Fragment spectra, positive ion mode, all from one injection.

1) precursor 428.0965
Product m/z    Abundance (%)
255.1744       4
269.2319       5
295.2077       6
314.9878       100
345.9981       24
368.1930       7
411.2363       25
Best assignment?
Tentative composition C21H23BrN3O2+. A better scan would help confirm this. Retention 2.5 min.

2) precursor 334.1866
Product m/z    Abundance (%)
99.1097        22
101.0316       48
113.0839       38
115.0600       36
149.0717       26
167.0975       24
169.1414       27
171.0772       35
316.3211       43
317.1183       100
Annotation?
Low-mass fragments fit 171.0772 C7H11N2O3+. Retention 1.3 min.

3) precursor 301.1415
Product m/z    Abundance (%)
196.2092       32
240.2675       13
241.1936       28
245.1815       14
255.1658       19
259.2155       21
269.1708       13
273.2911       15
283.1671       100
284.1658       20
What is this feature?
Composition C16H22NaO4+; not identified further. Another ion of the same compound would help confirm this. Retention 2.9 min.

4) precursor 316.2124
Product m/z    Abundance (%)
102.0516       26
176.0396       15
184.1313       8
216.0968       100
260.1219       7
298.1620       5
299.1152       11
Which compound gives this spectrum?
Composition C16H30NO5+; not identified further. A better scan would help confirm this. Much of the strong signal is not assigned to this ion. Retention 3.1 min.

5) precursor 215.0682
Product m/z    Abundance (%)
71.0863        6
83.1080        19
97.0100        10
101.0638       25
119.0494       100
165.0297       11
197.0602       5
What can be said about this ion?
Tentative composition C11H12NaO3+. A better scan would help confirm this. (p = 0.73). Retention 2.3 min.
Peak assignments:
m/z 119.0494 C8H7O+ loss of C3H5NaO2

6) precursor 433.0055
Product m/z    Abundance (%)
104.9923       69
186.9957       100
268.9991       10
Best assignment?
Probably not a sample metabolite as such: salt cluster ion, C10H15O10Na6+. (p = 0.87). Retention 2.6 min.

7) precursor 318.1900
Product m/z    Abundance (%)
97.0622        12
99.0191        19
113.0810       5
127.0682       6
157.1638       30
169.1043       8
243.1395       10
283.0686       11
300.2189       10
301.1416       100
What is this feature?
Composition C15H28NO6+; not identified further. A better scan would help confirm this. Much of the strong signal is not assigned to this ion. Retention 1.0 min.

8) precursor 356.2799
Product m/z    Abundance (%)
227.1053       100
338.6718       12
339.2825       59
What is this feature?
Tentative composition C20H38NO4+. A better scan would help confirm this. Much of the strong signal is not assigned to this ion. Retention 3.6 min.

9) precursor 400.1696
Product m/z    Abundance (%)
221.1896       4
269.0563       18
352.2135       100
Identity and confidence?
Composition C21H26N3O3S+; not identified further. A better scan would help confirm this. Much of the strong signal is not assigned to this ion. Retention 2.9 min.

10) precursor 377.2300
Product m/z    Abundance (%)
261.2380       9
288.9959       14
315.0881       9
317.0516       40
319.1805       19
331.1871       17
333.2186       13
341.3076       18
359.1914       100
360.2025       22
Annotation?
Tentative composition C20H34NaO5+. A better scan would help confirm this. Much of the strong signal is not assigned to this ion. Retention 1.0 min.

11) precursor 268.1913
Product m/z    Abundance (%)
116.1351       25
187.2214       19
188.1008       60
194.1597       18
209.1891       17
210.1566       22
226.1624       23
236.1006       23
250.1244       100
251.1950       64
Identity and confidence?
Tentative composition C15H26NO3+. Retention 3.0 min.

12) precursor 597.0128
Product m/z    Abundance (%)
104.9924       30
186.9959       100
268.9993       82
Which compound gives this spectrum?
Probably not a sample metabolite as such: salt cluster ion, C14H21O14Na8+. (p = 0.94). Retention 2.6 min.

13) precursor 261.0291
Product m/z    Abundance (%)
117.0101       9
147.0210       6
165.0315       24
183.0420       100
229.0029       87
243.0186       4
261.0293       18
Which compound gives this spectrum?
Likely metal adduct ion. (p = 0.72). Retention 2.3 min.

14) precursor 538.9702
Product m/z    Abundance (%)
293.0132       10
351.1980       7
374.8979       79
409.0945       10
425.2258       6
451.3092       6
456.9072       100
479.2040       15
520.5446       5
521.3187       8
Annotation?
Likely inorganic or metal-containing ion. A better scan would help confirm this. (p = 0.78). Retention 2.8 min.

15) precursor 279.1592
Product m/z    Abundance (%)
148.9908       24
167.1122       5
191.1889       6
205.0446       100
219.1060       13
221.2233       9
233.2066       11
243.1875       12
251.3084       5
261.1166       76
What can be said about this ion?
Composition C16H23O4+; not identified further. A better scan would help confirm this. Much of the strong signal is not assigned to this ion. Retention 0.8 min.

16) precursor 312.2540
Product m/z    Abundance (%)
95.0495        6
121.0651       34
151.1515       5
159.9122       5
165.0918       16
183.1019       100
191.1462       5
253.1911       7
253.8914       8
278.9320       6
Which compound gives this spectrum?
[M+NH4]+ of C18H30O3; a weak lead is NP-40, CC(C)(C)CC(C)(C)c1ccc(OCCOCCO)cc1 or something close to it. (p = 0.51). Retention 3.6 min.
Possible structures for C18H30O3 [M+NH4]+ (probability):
0.44 NP-40, CC(C)(C)CC(C)(C)c1ccc(OCCOCCO)cc1
0.56 something else
Peak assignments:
m/z 95.0495 C6H7O+
m/z 121.0651 C8H9O+
m/z 165.0918 C10H13O2+
m/z 183.1019 C10H15O3+

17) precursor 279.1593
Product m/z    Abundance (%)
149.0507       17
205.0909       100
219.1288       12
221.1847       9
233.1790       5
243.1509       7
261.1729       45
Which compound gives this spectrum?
Tentative composition C16H23O4+. Much of the strong signal is not assigned to this ion. Retention 2.0 min.

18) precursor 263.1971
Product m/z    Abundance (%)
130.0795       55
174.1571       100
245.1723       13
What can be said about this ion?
Composition C12H27N2O4+; not identified further. A better scan would help confirm this. Retention 3.0 min.

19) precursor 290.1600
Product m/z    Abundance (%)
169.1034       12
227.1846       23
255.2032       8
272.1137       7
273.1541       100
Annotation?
Composition C13H24NO6+; not identified further. A better scan would help confirm this. Much of the strong signal is not assigned to this ion. Retention 1.6 min.

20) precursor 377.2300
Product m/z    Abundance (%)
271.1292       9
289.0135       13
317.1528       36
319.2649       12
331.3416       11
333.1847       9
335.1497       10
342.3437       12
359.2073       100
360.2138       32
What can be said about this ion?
Tentative composition C20H34NaO5+. A better scan would help confirm this. Much of the strong signal is not assigned to this ion. Retention 2.1 min.

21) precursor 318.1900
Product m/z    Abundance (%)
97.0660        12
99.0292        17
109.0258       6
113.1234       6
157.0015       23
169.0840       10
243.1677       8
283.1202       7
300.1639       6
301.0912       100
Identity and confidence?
Composition C15H28NO6+; not identified further. A better scan would help confirm this. Much of the strong signal is not assigned to this ion. Retention 1.4 min.

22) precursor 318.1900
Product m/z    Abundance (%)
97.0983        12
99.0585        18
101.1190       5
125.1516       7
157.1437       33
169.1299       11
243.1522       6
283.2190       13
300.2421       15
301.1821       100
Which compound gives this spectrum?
Composition C15H28NO6+; not identified further. A better scan would help confirm this. Much of the strong signal is not assigned to this ion. Retention 2.1 min.

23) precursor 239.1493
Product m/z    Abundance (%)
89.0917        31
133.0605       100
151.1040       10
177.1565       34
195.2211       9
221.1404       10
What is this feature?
Composition C10H23O6+; not identified further. A better scan would help confirm this. Much of the strong signal is not assigned to this ion. Retention 2.4 min.

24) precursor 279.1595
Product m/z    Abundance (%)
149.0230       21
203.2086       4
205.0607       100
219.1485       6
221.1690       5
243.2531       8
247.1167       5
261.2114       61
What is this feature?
Composition C16H23O4+; not identified further. A better scan would help confirm this. Much of the strong signal is not assigned to this ion. Retention 3.3 min.

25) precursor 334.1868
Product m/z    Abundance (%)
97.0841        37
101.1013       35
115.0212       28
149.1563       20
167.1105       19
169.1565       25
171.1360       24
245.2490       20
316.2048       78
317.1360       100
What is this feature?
Tentative composition C15H28NO7+. A better scan would help confirm this. Much of the strong signal is not assigned to this ion. Retention 3.2 min.

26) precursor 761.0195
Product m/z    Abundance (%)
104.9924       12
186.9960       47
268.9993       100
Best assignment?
Probably not a sample metabolite as such: salt cluster ion, C18H27O18Na10+. (p = 0.85). Retention 2.7 min.

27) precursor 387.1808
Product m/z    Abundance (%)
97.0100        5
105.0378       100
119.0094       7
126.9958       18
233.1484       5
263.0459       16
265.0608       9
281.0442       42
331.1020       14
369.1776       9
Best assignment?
Tentative composition C22H27O6+. A better scan would help confirm this. Much of the strong signal is not assigned to this ion. Retention 3.6 min.

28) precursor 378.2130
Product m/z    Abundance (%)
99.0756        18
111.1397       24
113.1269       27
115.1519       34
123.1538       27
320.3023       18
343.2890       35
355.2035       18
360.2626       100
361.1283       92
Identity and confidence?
Tentative composition C18H28N5O4+. A better scan would help confirm this. Much of the strong signal is not assigned to this ion. Retention 1.8 min.

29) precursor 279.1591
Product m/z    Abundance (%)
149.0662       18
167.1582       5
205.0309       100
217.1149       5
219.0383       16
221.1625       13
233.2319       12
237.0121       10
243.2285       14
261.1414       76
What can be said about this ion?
Composition C16H23O4+; not identified further. A better scan would help confirm this. Much of the strong signal is not assigned to this ion. Retention 0.4 min.

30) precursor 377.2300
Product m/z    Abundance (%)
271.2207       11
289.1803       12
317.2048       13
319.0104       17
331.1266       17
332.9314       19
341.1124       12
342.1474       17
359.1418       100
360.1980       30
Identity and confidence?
Tentative composition C20H34NaO5+. A better scan would help confirm this. Much of the strong signal is not assigned to this ion. Retention 0.2 min.

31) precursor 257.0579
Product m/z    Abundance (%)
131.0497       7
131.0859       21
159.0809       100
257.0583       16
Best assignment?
Neutral losses: H3PO4 to 159.0809. Ranked ion formulas (unconfirmed): C11H14O5P+ (90% of fragment height); C12H14ClO4+ (90% of fragment height); C13H14KO3+ (90% of fragment height). If right, neutral C11H13O5P, [M+H]+. Under C11H14O5P+: fragments: 159.0809 C11H11O+, 131.0859 C10H11+, 131.0497 C9H7O+. Retention 3.0 min.

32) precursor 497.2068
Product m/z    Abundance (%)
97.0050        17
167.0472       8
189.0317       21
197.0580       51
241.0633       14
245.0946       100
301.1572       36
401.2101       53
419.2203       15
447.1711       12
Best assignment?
Tentative composition C21H39O9P2+. (p = 0.51). Retention 3.8 min.
Peak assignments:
m/z 97.0050 CH6O3P+
m/z 167.0472 C5H12O4P+
m/z 189.0317 C7H10O4P+
m/z 197.0580 C6H14O5P+
m/z 241.0633 C11H14O4P+
m/z 245.0946 C11H18O4P+
m/z 301.1572 C15H26O4P+
m/z 401.2101 C20H34O6P+ loss of CH5O3P
m/z 447.1711 C20H33O7P2+ loss of CH6O2

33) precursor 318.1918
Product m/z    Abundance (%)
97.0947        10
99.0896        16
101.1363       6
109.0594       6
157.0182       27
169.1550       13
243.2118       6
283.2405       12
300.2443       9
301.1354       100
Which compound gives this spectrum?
Composition C15H28NO6+; not identified further. A better scan would help confirm this. Much of the strong signal is not assigned to this ion. Retention 0.4 min.

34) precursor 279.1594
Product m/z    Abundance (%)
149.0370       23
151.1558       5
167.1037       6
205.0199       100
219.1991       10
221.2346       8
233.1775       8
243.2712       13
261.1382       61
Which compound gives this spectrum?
Composition C16H23O4+; not identified further. A better scan would help confirm this. Much of the strong signal is not assigned to this ion. Retention 1.6 min.

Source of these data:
MS platform: LTQ Velos ETD
Run type: pooled QC
Method: LC-MS/MS lipidomics, positive mode
Dataset: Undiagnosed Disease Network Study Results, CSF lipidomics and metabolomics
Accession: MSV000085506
